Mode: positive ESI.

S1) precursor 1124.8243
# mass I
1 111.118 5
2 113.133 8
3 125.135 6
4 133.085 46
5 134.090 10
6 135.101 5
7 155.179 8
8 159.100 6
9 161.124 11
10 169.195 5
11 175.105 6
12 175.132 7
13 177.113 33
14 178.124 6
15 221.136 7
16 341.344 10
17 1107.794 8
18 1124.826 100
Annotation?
Losses from the precursor: NH3 to 1107.794. Small ions: 169.195 C12H25+, 135.101 C6H15O3+, 113.133 C8H17+. Eluted at 9.5 min.

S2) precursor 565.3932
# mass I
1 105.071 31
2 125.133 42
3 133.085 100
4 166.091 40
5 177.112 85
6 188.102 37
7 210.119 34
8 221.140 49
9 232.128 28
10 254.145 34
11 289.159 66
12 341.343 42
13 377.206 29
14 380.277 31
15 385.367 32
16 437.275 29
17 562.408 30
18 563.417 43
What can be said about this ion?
Small ions: 125.133 C9H17+. Eluted at 9.5 min.

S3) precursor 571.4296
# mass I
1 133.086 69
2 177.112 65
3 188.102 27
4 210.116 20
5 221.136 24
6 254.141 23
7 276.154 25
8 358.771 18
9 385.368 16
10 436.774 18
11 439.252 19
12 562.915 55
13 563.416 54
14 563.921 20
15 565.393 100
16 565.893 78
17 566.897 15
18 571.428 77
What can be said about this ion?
Small ions: 133.086 C6H13O3+. Possible markers: 133.086 (polyethylene glycol unit). Eluted at 9.6 min.

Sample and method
Organism or sample type: Cyanobacteria
Instrument: maXis
Title: Cyanobacteria Plate 32 33 34
